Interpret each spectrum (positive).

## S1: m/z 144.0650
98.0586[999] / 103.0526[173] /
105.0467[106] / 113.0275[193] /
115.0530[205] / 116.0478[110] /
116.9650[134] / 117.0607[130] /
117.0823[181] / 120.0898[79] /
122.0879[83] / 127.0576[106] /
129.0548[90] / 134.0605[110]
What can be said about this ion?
Best ion formula, uncertain: C6H10NO3+. Retention time: 1.8 min.

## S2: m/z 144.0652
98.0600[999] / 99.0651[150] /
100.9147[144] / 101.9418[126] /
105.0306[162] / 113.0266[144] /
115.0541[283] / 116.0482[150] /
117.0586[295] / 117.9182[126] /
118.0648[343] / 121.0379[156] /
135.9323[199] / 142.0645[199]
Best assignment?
Best ion formula, uncertain: C6H10NO3+. Some main peaks are unassigned, so the spectrum may be mixed. Retention time: 1.8 min.

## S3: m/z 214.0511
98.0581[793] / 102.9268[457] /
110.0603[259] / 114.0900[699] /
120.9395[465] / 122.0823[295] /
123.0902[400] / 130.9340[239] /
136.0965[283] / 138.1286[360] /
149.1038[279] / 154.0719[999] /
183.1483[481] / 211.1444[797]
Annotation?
The ion is C7H13NNaO3S+. This ion alone may not settle the call. Some main peaks are unassigned, so the spectrum may be mixed. Retention time: 1.9 min.

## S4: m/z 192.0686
98.0586[993] <C5H8NO+> / 102.0532[305] <C4H8NO2+> /
104.0512[999] <C4H10NS+> / 106.0476[124] <C3H8NO3+> /
107.0473[78] <C7H7O+> / 116.0488[612] /
133.0313[371] <C5H9O2S+ (piece *C(CCSC)C(=O)O)> / 144.0441[629] /
144.0656[295] <C6H10NO3+> / 145.0473[78] /
150.0568[141] <C5H12NO2S+> / 154.0745[83] /
162.0551[634] / 163.0600[73]
Best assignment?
Likely N-acetyl-dl-methionine, CSCCC(NC(C)=O)C(=O)O (C7H13NO3S, [M+H]+). Likely class: Carboxylic acids and derivatives. Confidence 0.81. Retention time: 2.0 min.
Structure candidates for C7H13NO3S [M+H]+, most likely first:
- 81% N-acetyl-dl-methionine, CSCCC(NC(C)=O)C(=O)O
- 19% other

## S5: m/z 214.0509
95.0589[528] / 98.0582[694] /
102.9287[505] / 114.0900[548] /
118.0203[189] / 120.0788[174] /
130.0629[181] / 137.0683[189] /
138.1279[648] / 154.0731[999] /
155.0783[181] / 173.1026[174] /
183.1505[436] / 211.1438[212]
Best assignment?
Best ion formula, uncertain: C7H13NNaO3S+. This ion alone may not settle the call. Some main peaks are unassigned, so the spectrum may be mixed. Retention time: 2.0 min.

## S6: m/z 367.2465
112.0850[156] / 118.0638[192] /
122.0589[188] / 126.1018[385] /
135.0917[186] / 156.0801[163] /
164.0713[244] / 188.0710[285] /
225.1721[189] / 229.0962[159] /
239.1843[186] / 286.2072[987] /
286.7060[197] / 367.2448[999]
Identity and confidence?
Formula: undetermined. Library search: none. Retention time: 2.1 min.

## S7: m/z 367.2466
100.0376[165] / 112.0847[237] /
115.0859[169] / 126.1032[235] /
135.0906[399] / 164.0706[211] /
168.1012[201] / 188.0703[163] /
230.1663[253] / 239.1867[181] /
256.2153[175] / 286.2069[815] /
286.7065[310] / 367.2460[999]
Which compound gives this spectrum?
By mass alone: 115.0859 C5H11N2O+. Formula: undetermined. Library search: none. Retention time: 2.1 min.

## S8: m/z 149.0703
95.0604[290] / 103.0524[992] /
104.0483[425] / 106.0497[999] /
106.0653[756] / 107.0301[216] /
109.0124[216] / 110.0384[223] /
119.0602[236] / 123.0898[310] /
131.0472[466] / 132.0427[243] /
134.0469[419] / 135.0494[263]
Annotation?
Best ion formula, uncertain: C8H9N2O+. Some main peaks are unassigned, so the spectrum may be mixed. Retention time: 2.1 min.

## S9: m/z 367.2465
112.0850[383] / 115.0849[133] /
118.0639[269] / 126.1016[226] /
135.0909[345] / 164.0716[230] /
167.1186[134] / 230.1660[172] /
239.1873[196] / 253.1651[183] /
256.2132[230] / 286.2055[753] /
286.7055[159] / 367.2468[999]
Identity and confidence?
By mass alone: 167.1186 C9H15N2O+, 115.0849 C5H11N2O+. Formula: undetermined. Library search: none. Retention time: 2.1 min.

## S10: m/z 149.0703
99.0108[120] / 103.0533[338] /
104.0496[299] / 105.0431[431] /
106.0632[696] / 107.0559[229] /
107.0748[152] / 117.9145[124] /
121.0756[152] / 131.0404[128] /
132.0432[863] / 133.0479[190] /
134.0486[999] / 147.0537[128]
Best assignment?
Ion C8H9N2O+, likely [M+H]+ of C8H8N2O; structure open. Retention time: 2.5 min.

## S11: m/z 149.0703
95.0051[190] / 95.0483[190] <C6H7O+> /
102.0331[199] <C7H4N+> / 103.0533[622] /
104.0486[377] <C7H6N+> / 105.0433[542] <C6H5N2+> /
106.0519[716] / 107.0716[601] /
115.0535[207] / 121.0740[309] <C7H9N2+> /
132.0433[296] <C8H6NO+> / 134.0468[999] /
144.0851[190] / 149.0705[487] <precursor>
Which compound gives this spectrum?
Ion C8H9N2O+, likely [M+H]+ of C8H8N2O; structure open. Confidence 0.82. Retention time: 2.5 min.

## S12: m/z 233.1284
95.0587[999] <C5H7N2+> / 96.0625[152] /
106.0645[181] <C7H8N+> / 108.0437[86] <C6H6NO+> /
108.0666[73] / 121.0738[106] <C7H9N2+> /
123.0924[103] <C7H11N2+> / 124.0746[73] <C7H10NO+> /
125.1052[66] <C7H13N2+> / 142.0644[86] <C10H8N+> /
145.0754[72] <C9H9N2+> / 149.0714[129] <C8H9N2O+> /
187.0868[96] <C11H11N2O+> / 205.1325[86] <C12H17N2O+>
Best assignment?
Best ion formula, uncertain: C13H17N2O2+. Confidence 0.59. Retention time: 2.7 min.

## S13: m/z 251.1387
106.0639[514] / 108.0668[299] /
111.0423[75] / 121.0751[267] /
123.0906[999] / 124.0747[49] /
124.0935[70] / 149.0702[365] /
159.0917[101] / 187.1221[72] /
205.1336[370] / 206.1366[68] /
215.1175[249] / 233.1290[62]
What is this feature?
Mass differences fit 2 H2O to 215.1175, CH2O2 to 205.1336. Candidate ion formulas, none certain: C13H19N2O3+ 0.63. If right, neutral C13H18N2O3, [M+H]+. Assuming C13H19N2O3+: peaks explained: 233.1290 C13H17N2O2+, 215.1175 C13H15N2O+, 205.1336 C12H17N2O+, 187.1221 C12H15N2+, 159.0917 C10H11N2+, 149.0702 C8H9N2O+, 124.0747 C7H10NO+, 123.0906 C7H11N2+, 121.0751 C7H9N2+, 111.0423 C6H7O2+, 106.0639 C7H8N+. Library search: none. Retention time: 2.7 min.

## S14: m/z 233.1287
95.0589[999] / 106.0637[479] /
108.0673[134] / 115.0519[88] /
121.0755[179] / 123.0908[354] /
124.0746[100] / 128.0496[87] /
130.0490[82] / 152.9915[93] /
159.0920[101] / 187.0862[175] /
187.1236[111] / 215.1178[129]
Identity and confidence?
Mass differences fit H2O to 215.1178, CH2O2 to 187.1236, C2H6O to 187.0862. Candidate ion formulas, none certain: C13H17N2O2+ 0.76. If right, neutral C13H16N2O2, [M+H]+. Assuming C13H17N2O2+: main product ions: 215.1178 C13H15N2O+, 187.1236 C12H15N2+, 187.0862 C11H11N2O+, 159.0920 C10H11N2+, 128.0496 C9H6N+, 124.0746 C7H10NO+, 123.0908 C7H11N2+, 121.0755 C7H9N2+, 115.0519 C9H7+, 106.0637 C7H8N+, 95.0589 C5H7N2+. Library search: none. Retention time: 2.7 min.

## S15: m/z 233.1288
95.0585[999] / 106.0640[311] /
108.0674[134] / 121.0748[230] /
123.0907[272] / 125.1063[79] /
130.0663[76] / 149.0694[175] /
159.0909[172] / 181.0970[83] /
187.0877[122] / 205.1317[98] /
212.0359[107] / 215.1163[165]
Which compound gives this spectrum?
Mass differences fit C2H6O to 187.0877. Candidate ion formulas, none certain: C13H17N2O2+ 0.71. If right, neutral C13H16N2O2, [M+H]+. Assuming C13H17N2O2+: fragments: 215.1163 C13H15N2O+, 205.1317 C12H17N2O+, 187.0877 C11H11N2O+, 181.0970 C9H13N2O2+, 159.0909 C10H11N2+, 149.0694 C8H9N2O+, 130.0663 C9H8N+, 125.1063 C7H13N2+, 123.0907 C7H11N2+, 121.0748 C7H9N2+, 106.0640 C7H8N+, 95.0585 C5H7N2+. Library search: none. Retention time: 2.8 min.

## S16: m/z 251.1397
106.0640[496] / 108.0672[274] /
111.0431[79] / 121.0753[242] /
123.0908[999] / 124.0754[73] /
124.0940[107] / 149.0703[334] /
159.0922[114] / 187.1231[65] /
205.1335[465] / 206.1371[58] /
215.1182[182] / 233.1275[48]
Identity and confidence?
Mass differences fit 2 H2O to 215.1182, CH2O2 to 205.1335. Candidate ion formulas, none certain: C13H19N2O3+ 0.57. If right, neutral C13H18N2O3, [M+H]+. Assuming C13H19N2O3+: peaks explained: 233.1275 C13H17N2O2+, 215.1182 C13H15N2O+, 205.1335 C12H17N2O+, 187.1231 C12H15N2+, 159.0922 C10H11N2+, 149.0703 C8H9N2O+, 124.0754 C7H10NO+, 123.0908 C7H11N2+, 121.0753 C7H9N2+, 111.0431 C6H7O2+, 106.0640 C7H8N+. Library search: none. Retention time: 2.8 min.

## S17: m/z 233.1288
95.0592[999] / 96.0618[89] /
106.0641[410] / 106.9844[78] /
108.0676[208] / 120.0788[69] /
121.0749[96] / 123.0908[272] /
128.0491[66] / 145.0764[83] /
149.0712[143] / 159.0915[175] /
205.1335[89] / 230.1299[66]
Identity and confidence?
Candidate ion formulas, none certain: C13H17N2O2+ 0.70. If right, neutral C13H16N2O2, [M+H]+. Assuming C13H17N2O2+: assigned ions: 205.1335 C12H17N2O+, 159.0915 C10H11N2+, 149.0712 C8H9N2O+, 145.0764 C9H9N2+, 128.0491 C9H6N+, 123.0908 C7H11N2+, 121.0749 C7H9N2+, 120.0788 C8H10N+, 106.0641 C7H8N+, 95.0592 C5H7N2+. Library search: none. Retention time: 2.8 min.

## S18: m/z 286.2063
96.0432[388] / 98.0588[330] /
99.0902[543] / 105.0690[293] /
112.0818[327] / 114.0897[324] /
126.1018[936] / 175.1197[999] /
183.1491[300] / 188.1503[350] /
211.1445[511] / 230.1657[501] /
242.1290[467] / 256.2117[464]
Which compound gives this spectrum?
By mass alone: 99.0902 C5H11N2+. Formula: undetermined. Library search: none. Retention time: 2.8 min.

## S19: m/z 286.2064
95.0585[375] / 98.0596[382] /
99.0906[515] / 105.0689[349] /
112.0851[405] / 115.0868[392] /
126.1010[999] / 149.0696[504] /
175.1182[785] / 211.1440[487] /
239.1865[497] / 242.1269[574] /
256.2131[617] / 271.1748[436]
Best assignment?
By mass alone: 99.0906 C5H11N2+. Formula: undetermined. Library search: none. Retention time: 2.8 min.

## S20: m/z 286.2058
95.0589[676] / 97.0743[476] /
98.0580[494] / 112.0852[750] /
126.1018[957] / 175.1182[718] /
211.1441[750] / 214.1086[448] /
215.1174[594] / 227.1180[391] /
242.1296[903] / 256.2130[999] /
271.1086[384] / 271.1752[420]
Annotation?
Formula: undetermined. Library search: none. Retention time: 2.8 min.

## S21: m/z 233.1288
95.0590[999] <C5H7N2+> / 106.0635[394] <C7H8N+> /
107.0682[91] / 108.0682[336] /
121.0750[330] <C7H9N2+> / 123.0908[387] <C7H11N2+> /
130.0643[246] <C9H8N+> / 143.0715[311] /
149.0714[214] <C8H9N2O+> / 158.0962[294] <C11H12N+> /
159.0949[155] / 168.0811[130] <C12H10N+> /
205.1329[107] <C12H17N2O+> / 215.1185[109] <C13H15N2O+>
Identity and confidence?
Ion C13H17N2O2+, likely [M+H]+ of C13H16N2O2; structure open. Confidence 0.74. Retention time: 3.0 min.
Structure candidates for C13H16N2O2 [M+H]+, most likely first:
- 7% 1-(3-amino-2-methylphenyl)azepane-2,7-dione, Cc1c(N)cccc1N1C(=O)CCCCC1=O
- 4% 1-(5-amino-2-methylphenyl)azepane-2,7-dione, Cc1ccc(N)cc1N1C(=O)CCCCC1=O
- 89% other

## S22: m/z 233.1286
95.0591[999] <C5H7N2+> / 106.0641[411] <C7H8N+> /
108.0672[408] / 121.0754[522] <C7H9N2+> /
123.0917[720] <C7H11N2+> / 130.0643[219] <C9H8N+> /
143.0723[429] / 149.0702[184] <C8H9N2O+> /
157.0860[124] / 158.0971[519] <C11H12N+> /
159.0922[311] <C10H11N2+> / 168.0792[159] <C12H10N+> /
187.1239[222] <C12H15N2+> / 205.1333[187] <C12H17N2O+>
Which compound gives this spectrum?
Ion C13H17N2O2+, likely [M+H]+ of C13H16N2O2; structure open. Confidence 0.75. Retention time: 3.0 min.
Structure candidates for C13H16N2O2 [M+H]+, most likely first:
- 7% 1-(3-amino-2-methylphenyl)azepane-2,7-dione, Cc1c(N)cccc1N1C(=O)CCCCC1=O
- 4% 1-(5-amino-2-methylphenyl)azepane-2,7-dione, Cc1ccc(N)cc1N1C(=O)CCCCC1=O
- 89% other

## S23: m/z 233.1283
95.0591[999] <C5H7N2+> / 106.0640[559] <C7H8N+> /
108.0677[389] / 121.0761[200] <C7H9N2+> /
123.0909[909] <C7H11N2+> / 143.0725[510] /
144.0791[140] <C10H10N+> / 146.0600[182] <C9H8NO+> /
149.0701[279] <C8H9N2O+> / 158.0970[667] <C11H12N+> /
159.0930[266] / 168.0813[119] <C12H10N+> /
205.1328[172] <C12H17N2O+> / 215.1172[133] <C13H15N2O+>
Identity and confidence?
Ion C13H17N2O2+, likely [M+H]+ of C13H16N2O2; structure open. Confidence 0.75. Retention time: 3.0 min.
Structure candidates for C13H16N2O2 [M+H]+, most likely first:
- 7% 1-(3-amino-2-methylphenyl)azepane-2,7-dione, Cc1c(N)cccc1N1C(=O)CCCCC1=O
- 4% 1-(5-amino-2-methylphenyl)azepane-2,7-dione, Cc1ccc(N)cc1N1C(=O)CCCCC1=O
- 89% other

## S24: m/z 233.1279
95.0589[992] <C5H7N2+> / 106.0645[876] <C7H8N+> /
108.0665[345] / 123.0904[999] <C7H11N2+> /
130.0640[378] <C9H8N+> / 143.0717[357] /
144.0776[152] / 149.0698[307] <C8H9N2O+> /
156.0794[207] <C11H10N+> / 158.0963[686] <C11H12N+> /
159.0918[371] <C10H11N2+> / 168.0816[207] <C12H10N+> /
205.1321[281] <C12H17N2O+> / 215.1165[229] <C13H15N2O+>
What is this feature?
Ion C13H17N2O2+, likely [M+H]+ of C13H16N2O2; structure open. Confidence 0.74. Retention time: 3.1 min.
Structure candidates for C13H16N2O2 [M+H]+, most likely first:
- 7% 1-(3-amino-2-methylphenyl)azepane-2,7-dione, Cc1c(N)cccc1N1C(=O)CCCCC1=O
- 4% 1-(5-amino-2-methylphenyl)azepane-2,7-dione, Cc1ccc(N)cc1N1C(=O)CCCCC1=O
- 89% other

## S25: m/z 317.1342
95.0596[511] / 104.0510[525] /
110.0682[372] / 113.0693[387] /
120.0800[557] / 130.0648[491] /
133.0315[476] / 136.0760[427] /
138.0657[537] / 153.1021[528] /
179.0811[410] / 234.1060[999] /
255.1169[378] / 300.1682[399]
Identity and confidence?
Formula: undetermined. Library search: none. Retention time: 3.4 min.

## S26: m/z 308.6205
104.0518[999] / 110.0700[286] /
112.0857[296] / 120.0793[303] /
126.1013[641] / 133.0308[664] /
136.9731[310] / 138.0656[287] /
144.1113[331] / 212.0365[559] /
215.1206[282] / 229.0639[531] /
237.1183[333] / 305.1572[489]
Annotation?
Formula: undetermined. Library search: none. Retention time: 3.4 min.

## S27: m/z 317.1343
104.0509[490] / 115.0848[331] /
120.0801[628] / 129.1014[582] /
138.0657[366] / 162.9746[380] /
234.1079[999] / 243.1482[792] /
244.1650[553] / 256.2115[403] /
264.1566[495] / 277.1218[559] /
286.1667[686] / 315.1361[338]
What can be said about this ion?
By mass alone: 115.0848 C5H11N2O+. Formula: undetermined. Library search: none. Retention time: 3.4 min.

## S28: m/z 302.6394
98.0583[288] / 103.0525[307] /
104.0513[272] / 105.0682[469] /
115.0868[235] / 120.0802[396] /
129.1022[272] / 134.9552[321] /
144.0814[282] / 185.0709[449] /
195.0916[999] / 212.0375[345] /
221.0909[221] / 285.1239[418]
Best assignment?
Formula: undetermined. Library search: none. Retention time: 3.5 min.

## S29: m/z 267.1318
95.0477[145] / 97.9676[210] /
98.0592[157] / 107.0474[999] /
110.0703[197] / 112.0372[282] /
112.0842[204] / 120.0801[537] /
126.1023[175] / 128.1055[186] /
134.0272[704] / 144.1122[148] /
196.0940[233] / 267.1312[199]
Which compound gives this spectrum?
Formula: undetermined. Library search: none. Retention time: 3.6 min.

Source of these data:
Source: Photorhabdus or Xenorhabdus
Instrument: impact
Preparation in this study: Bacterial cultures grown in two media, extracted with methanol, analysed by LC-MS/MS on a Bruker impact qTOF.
Extract: methanol
Method: Bruker impact qTOF LC-MS/MS
Material: bacterial culture extract
Title: PhotoXeno Thai screen
Tags: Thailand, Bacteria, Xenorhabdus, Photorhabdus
